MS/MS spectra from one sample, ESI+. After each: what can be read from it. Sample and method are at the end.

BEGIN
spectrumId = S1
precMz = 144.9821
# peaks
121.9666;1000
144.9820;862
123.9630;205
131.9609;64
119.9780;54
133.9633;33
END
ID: Likely inorganic or metal-containing ion. Confidence 0.80. RT = 802 s

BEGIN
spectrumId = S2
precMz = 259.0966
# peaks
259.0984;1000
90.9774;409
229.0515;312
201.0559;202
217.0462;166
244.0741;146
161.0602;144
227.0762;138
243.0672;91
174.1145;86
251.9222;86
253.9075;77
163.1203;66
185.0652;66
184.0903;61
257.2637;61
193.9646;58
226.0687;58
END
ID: The ion is C15H15O4+. RT = 802 s

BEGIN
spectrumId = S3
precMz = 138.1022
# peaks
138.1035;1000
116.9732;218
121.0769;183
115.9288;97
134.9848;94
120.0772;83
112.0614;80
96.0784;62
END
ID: The ion is C7H12N3+. This scan alone may not settle the call. RT = 803 s

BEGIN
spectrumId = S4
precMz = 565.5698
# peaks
565.5704;1000 = precursor
310.3120;721 = C20H40NO+
282.2803;509 = C18H36NO+
311.3163;137
283.2843;125
299.3075;125 = C18H39N2O+
281.2966;88 = C18H37N2+
327.3391;85 = C20H43N2O+
309.3316;76
312.3257;29 = C20H42NO+
82.0941;29
547.5584;27
556.8527;26
225.8974;25
234.0664;25
527.7136;22
END
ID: Likely N-[2-(hexadecanoylamino)ethyl]octadecanamide, CCCCCCCCCCCCCCCCCC(=O)NCCNC(=O)CCCCCCCCCCCCCCC or a close isomer (C36H72N2O2, [M+H]+). Confidence 0.71. RT = 781 s.
Chance of each structure for C36H72N2O2 [M+H]+: 0.71 N-[2-(hexadecanoylamino)ethyl]octadecanamide, CCCCCCCCCCCCCCCCCC(=O)NCCNC(=O)CCCCCCCCCCCCCCC; 0.29 none of these

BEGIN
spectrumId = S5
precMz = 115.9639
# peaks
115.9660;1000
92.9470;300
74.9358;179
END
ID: Likely inorganic or metal-containing ion. This scan alone may not settle the call. Confidence 0.78. RT = 798 s

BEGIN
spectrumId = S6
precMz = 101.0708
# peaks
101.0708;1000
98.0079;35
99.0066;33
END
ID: Best ion formula, uncertain: C4H9N2O+. This scan alone may not settle the call. RT = 785 s

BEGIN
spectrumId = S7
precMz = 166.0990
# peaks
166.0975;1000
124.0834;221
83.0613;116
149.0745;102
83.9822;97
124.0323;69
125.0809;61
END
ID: Best ion formula, uncertain: C8H12N3O+. This scan alone may not settle the call. RT = 790 s

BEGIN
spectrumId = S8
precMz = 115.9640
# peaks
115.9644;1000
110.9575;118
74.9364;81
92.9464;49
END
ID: Likely inorganic or metal-containing ion. This scan alone may not settle the call. Confidence 0.78. RT = 797 s

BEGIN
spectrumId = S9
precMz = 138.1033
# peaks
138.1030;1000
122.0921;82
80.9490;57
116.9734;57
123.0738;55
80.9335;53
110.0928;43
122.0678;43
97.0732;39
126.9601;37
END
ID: Best ion formula, uncertain: C7H12N3+. This scan alone may not settle the call. RT = 811 s

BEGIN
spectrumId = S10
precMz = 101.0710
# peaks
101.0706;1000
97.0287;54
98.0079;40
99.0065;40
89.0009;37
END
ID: Ion C4H9N2O+, likely [M+H]+ of C4H8N2O; structure open. RT = 789 s

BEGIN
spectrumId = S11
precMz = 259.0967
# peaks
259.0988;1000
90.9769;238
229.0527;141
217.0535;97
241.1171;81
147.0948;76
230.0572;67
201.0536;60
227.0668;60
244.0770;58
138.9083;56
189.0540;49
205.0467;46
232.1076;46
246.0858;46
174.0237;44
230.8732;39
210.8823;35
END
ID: Best ion formula, uncertain: C15H15O4+. RT = 804 s

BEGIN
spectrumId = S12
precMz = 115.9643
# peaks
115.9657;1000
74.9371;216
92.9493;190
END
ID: Likely nickel adduct ion: NiC2H4NO+. Confidence 0.61. RT = 793 s

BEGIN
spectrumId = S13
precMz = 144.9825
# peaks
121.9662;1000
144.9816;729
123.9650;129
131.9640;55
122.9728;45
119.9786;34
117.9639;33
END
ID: Likely inorganic or metal-containing ion. Confidence 0.80. RT = 800 s

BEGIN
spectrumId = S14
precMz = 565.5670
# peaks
565.5676;1000 = precursor
282.2791;958 = C18H36NO+
310.3111;779 = C20H40NO+
299.3037;362 = C18H39N2O+
283.2814;254
311.3118;233
281.2926;224 = C18H37N2+
282.2441;139 = C17H32NO2+
327.3378;137 = C20H43N2O+
309.3262;131 = C20H41N2+
158.9679;77
328.3379;68
312.3061;57
308.9059;52
208.8774;44
474.4835;44
276.8655;43
190.9038;41
END
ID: Best ion formula, uncertain: C36H73N2O2+. Confidence 0.57. RT = 780 s.
Chance of each structure for C36H72N2O2 [M+H]+: 0.20 N-[2-(hexadecanoylamino)ethyl]octadecanamide, CCCCCCCCCCCCCCCCCC(=O)NCCNC(=O)CCCCCCCCCCCCCCC; 0.09 N-[4-(hexadecanoylamino)butyl]hexadecanamide, CCCCCCCCCCCCCCCC(=O)NCCCCNC(=O)CCCCCCCCCCCCCCC; 0.71 none of these

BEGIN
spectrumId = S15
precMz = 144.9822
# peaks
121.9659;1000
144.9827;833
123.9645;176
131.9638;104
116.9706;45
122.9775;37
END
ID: Likely inorganic or metal-containing ion. Confidence 0.80. RT = 801 s

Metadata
Source: Citrus sinensis
MS platform: maXis 4G
Preparation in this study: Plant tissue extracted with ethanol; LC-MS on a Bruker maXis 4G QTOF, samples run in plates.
Sample metadata: hlb disease rating: 3; material: Budwood; genotype: rootstock: Swingle; strain: Hamlin
Project: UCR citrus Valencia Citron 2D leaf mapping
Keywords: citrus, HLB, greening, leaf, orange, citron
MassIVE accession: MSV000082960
